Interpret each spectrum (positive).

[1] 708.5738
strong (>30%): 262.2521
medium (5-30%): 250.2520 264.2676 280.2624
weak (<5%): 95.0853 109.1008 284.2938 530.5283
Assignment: Likely the lipid HexCer 36:2;O2 (C42H79NO8, [M+H-H2O]+). RT 43.6 min.
Peak formulas, by exact mass: 250.2520 = C17H32N+; 262.2521 = C18H32N+; 264.2676 = C18H34N+; 280.2624 = C18H34NO+

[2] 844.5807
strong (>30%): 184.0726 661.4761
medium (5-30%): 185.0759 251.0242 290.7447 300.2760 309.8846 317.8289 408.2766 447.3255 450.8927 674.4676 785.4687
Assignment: Tentative composition C49H83NO8P+. RT 43.7 min.
Peak formulas, by exact mass: 184.0726 = C5H15NO4P+; 408.2766 = C24H41O3P+•; 447.3255 = C31H43O2+; 661.4761 = C36H70O8P+

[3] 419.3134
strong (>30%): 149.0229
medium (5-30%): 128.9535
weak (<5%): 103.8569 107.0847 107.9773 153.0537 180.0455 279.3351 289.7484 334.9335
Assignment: C26H43O4+; most likely C26H42O4 as [M+H]+. No structure assigned. Likely class: Benzene and substituted derivatives. RT 41.5 min.
Peak formulas, by exact mass: 107.0847 = C8H11+; 149.0229 = C8H5O3+; 153.0537 = C8H9O3+
Ranked candidates for C26H42O4 [M+H]+: Diisononyl phthalate, CC(C)CCCCCCOC(=O)c1ccccc1C(=O)OCCCCCCC(C)C, p=0.25; Octyl decyl phthalate, CCCCCCCCCCOC(=O)c1ccccc1C(=O)OCCCCCCCC, p=0.06; 2-O-(5-methylhexyl) 1-O-undecyl benzene-1,2-dicarboxylate, CCCCCCCCCCCOC(=O)c1ccccc1C(=O)OCCCCC(C)C, p=0.05; 1-O-dodecyl 2-O-(4-methylpentyl) benzene-1,2-dicarboxylate, CCCCCCCCCCCCOC(=O)c1ccccc1C(=O)OCCCC(C)C, p=0.04; 2-O-butan-2-yl 1-O-tetradecyl benzene-1,2-dicarboxylate, CCCCCCCCCCCCCCOC(=O)c1ccccc1C(=O)OC(C)CC, p=0.04; not listed, p=0.56

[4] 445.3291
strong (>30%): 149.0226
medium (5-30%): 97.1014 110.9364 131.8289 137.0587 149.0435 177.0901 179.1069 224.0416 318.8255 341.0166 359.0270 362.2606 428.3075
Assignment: Tentative formulas, best first: C28H45O4+ 0.55. The first would be C28H44O4 as [M+H]+. Assuming C28H45O4+: fragments: 179.1069 C11H15O2+, 177.0901 C11H13O2+, 149.0226 C8H5O3+, 137.0587 C8H9O2+, 97.1014 C7H13+. RT 43.1 min.

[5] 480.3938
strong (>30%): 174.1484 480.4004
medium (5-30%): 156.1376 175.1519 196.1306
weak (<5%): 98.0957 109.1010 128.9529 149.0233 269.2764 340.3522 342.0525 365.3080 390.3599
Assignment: Low-mass fragments fit 174.1484 C9H20NO2+. Tentative formulas, best first: C29H55NO2P+ 0.12. RT 40.8 min.

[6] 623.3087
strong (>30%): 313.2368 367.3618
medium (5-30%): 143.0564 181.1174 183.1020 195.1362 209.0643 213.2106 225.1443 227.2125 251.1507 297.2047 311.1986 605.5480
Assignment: Tentative composition C38H43N2O6+. RT 44.6 min.
Peak formulas, by exact mass: 181.1174 = C6H17N2O4+; 183.1020 = C10H15O3+; 225.1443 = C8H21N2O5+; 251.1507 = C14H21NO3+•; 297.2047 = C17H29O4+; 311.1986 = C21H27O2+; 313.2368 = C18H33O4+

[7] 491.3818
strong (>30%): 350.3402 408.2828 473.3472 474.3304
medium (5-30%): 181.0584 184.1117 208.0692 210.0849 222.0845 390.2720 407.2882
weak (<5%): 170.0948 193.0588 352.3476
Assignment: Tentative composition C29H51N2O4+. A better scan would help confirm this. Much of the strong signal is not assigned to this ion. RT 41.7 min.

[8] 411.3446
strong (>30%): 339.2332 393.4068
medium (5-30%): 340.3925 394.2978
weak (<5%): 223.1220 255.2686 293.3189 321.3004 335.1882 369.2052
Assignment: Tentative composition C25H47O4+. A better scan would help confirm this. Much of the strong signal is not assigned to this ion. RT 42.8 min.

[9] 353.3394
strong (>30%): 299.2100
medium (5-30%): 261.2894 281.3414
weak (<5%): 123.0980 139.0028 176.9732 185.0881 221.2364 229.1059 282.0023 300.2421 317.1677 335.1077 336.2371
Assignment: Tentative composition C23H45O2+. A better scan would help confirm this. Much of the strong signal is not assigned to this ion. RT 44.4 min.

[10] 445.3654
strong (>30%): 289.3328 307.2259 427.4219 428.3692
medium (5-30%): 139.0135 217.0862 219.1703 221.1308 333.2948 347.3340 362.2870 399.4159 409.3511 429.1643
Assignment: Tentative composition C29H49O3+. Much of the strong signal is not assigned to this ion. RT 40.5 min.

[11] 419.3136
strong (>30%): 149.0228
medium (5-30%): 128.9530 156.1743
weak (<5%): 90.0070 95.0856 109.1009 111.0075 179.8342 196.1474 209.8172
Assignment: C26H43O4+; most likely C26H42O4 as [M+H]+. No structure assigned. Likely class: Benzene and substituted derivatives. RT 42.6 min.
Peak formulas, by exact mass: 95.0856 = C7H11+; 149.0228 = C8H5O3+
Ranked candidates for C26H42O4 [M+H]+: Diisononyl phthalate, CC(C)CCCCCCOC(=O)c1ccccc1C(=O)OCCCCCCC(C)C, p=0.30; Dinonyl phthalate, CCCCCCCCCOC(=O)c1ccccc1C(=O)OCCCCCCCCC, p=0.04; 2-octadecoxycarbonylbenzoic acid, CCCCCCCCCCCCCCCCCCOC(=O)c1ccccc1C(=O)O, p=0.03; not listed, p=0.63

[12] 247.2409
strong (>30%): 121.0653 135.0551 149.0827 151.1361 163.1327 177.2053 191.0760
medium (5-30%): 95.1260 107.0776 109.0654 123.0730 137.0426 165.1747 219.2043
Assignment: The ion is C18H31+. A better scan would help confirm this. Much of the strong signal is not assigned to this ion. RT 41.8 min.

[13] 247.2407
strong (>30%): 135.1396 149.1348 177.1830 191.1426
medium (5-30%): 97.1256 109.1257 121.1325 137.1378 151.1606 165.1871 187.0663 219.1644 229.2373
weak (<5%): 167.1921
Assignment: The ion is C18H31+. A better scan would help confirm this. Much of the strong signal is not assigned to this ion. RT 43.3 min.

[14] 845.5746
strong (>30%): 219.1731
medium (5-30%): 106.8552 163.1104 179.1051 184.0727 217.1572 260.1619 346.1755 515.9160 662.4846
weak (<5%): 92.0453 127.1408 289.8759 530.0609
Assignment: Tentatively the lipid PC 40:9 (C48H78NO8P, [M+NH4]+). A better scan would help confirm this. RT 40.9 min.
Peak formulas, by exact mass: 163.1104 = C11H15O+; 184.0727 = C5H15NO4P+; 217.1572 = C15H21O+; 219.1731 = C15H23O+; 346.1755 = C16H29NO5P+

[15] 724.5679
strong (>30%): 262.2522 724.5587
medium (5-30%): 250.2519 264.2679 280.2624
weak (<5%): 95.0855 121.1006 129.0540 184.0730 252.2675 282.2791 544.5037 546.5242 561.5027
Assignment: Tentatively the lipid HexCer 36:3;O2 (C42H77NO8, [M+H]+). RT 42.0 min.
Peak formulas, by exact mass: 250.2519 = C17H32N+; 262.2522 = C18H32N+; 264.2679 = C18H34N+; 280.2624 = C18H34NO+

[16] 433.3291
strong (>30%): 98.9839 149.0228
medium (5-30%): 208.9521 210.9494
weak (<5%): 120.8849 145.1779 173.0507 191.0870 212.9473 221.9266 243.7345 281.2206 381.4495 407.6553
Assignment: Tentative composition C27H45O4+. Much of the strong signal is not assigned to this ion. RT 42.3 min.

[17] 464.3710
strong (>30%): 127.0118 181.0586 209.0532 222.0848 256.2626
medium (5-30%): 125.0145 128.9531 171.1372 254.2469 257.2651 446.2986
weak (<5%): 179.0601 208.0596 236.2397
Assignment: Tentative composition C28H50NO4+. A better scan would help confirm this. Much of the strong signal is not assigned to this ion. RT 40.5 min.

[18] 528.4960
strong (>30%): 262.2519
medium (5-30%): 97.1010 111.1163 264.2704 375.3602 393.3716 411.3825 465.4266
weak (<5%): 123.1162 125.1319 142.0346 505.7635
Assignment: Tentative composition C32H66NO4+. RT 43.7 min.
Peak formulas, by exact mass: 97.1010 = C7H13+; 111.1163 = C8H15+; 262.2519 = C18H32N+; 411.3825 = C26H51O3+; 465.4266 = C30H57O3+ (C2H9NO lost)

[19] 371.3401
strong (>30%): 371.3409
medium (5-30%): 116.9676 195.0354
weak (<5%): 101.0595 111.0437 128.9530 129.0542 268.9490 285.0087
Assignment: Low-mass fragments fit 129.0542 C6H9O3+, 111.0437 C6H7O2+, 101.0595 C5H9O2+. RT 42.4 min.

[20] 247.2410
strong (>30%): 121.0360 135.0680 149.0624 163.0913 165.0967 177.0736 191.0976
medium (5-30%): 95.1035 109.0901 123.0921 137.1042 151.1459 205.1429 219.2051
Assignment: The ion is C18H31+. A better scan would help confirm this. Much of the strong signal is not assigned to this ion. RT 40.7 min.

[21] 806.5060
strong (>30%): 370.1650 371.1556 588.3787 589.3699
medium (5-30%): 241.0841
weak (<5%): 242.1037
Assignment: C48H69N3NaO6+; most likely C48H69N3O6 as [M+Na]+. No structure assigned. Likely class: Benzene and substituted derivatives. A better scan would help confirm this. RT 44.1 min.
Peak formulas, by exact mass: 370.1650 = C21H24NO5+; 371.1556 = C18H24N2NaO5+; 589.3699 = C35H52NNaO5+•
Ranked candidates for C48H69N3O6 [M+Na]+: Irganox 3114, CC(C)(C)c1cc(Cn2c(=O)n(Cc3cc(C(C)(C)C)c(O)c(C(C)(C)C)c3)c(=O)n(Cc3cc(C(C)(C)C)c(O)c(C(C)(C)C)c3)c2=O)cc(C(C)(C)C)c1O, p=0.30; not listed, p=0.70

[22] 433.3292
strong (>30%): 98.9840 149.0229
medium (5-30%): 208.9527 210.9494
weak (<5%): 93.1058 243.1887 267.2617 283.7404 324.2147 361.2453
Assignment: Tentative composition C27H45O4+. RT 41.3 min.
Peak formulas, by exact mass: 149.0229 = C8H5O3+
Ranked candidates for C27H44O4 [M+H]+: 2-O-decyl 1-O-nonyl benzene-1,2-dicarboxylate, CCCCCCCCCCOC(=O)c1ccccc1C(=O)OCCCCCCCCC, p=0.16; not listed, p=0.84

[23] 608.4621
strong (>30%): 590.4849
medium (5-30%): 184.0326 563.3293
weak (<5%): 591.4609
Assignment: Tentative composition C32H67NO7P+. A better scan would help confirm this. Much of the strong signal is not assigned to this ion. RT 43.2 min.

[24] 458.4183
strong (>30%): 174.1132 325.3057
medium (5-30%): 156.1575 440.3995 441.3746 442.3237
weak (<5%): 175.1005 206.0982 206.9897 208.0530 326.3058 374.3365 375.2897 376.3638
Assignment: The ion is C27H56NO4+. A better scan would help confirm this. RT 40.7 min.

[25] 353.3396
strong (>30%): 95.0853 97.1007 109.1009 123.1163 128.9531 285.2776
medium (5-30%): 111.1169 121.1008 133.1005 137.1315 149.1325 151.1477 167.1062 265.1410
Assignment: C23H45O2+; most likely C23H44O2 as [M+H]+. No structure assigned. RT 42.5 min.
Peak formulas, by exact mass: 95.0853 = C7H11+; 97.1007 = C7H13+; 109.1009 = C8H13+; 111.1169 = C8H15+; 121.1008 = C9H13+; 123.1163 = C9H15+; 133.1005 = C10H13+; 137.1315 = C10H17+; 149.1325 = C11H17+; 151.1477 = C11H19+; 285.2776 = C18H37O2+ (C5H8 lost)

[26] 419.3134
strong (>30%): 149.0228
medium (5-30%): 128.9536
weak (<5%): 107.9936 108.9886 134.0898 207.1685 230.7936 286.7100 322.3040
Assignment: C26H43O4+; most likely C26H42O4 as [M+H]+. No structure assigned. Likely class: Benzene and substituted derivatives. RT 40.4 min.
Peak formulas, by exact mass: 149.0228 = C8H5O3+
Ranked candidates for C26H42O4 [M+H]+: Diisononyl phthalate, CC(C)CCCCCCOC(=O)c1ccccc1C(=O)OCCCCCCC(C)C, p=0.24; Octyl decyl phthalate, CCCCCCCCCCOC(=O)c1ccccc1C(=O)OCCCCCCCC, p=0.06; 2-O-(5-methylhexyl) 1-O-undecyl benzene-1,2-dicarboxylate, CCCCCCCCCCCOC(=O)c1ccccc1C(=O)OCCCCC(C)C, p=0.05; 1-O-dodecyl 2-O-(4-methylpentyl) benzene-1,2-dicarboxylate, CCCCCCCCCCCCOC(=O)c1ccccc1C(=O)OCCCC(C)C, p=0.04; 2-O-butan-2-yl 1-O-tetradecyl benzene-1,2-dicarboxylate, CCCCCCCCCCCCCCOC(=O)c1ccccc1C(=O)OC(C)CC, p=0.04; not listed, p=0.57

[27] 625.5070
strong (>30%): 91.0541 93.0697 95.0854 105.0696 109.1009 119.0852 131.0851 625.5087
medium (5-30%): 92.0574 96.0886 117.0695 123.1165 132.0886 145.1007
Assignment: Low-mass fragments fit 145.1007 C11H13+, 131.0851 C10H11+, 123.1165 C9H15+, 119.0852 C9H11+, 117.0695 C9H9+, 109.1009 C8H13+, 105.0696 C8H9+, 95.0854 C7H11+, 93.0697 C7H9+, 91.0541 C7H7+. Possible markers: 91.0541 (benzyl or tropylium). RT 43.0 min.

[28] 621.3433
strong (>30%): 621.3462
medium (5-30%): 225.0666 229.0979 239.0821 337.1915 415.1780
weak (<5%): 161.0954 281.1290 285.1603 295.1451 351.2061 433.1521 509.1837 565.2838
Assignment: Tentative formulas, best first: C34H55O6P2+ 0.49. RT 42.5 min.

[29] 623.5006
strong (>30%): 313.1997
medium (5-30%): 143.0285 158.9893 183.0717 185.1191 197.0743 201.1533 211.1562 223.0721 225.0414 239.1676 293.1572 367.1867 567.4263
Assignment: The ion is C41H67O4+. A better scan would help confirm this. Much of the strong signal is not assigned to this ion. RT 42.6 min.

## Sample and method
Source: Mus musculus
Mass spectrometer: LTQ Orbitrap Velos
Time: 4 days
Treatment: wild-type West Nile virus
Extract: MPLEx chloroform/methanol, lipid phase
Method: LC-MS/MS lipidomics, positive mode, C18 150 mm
Strain: C57BL/6J
Material: brain cortex
Project: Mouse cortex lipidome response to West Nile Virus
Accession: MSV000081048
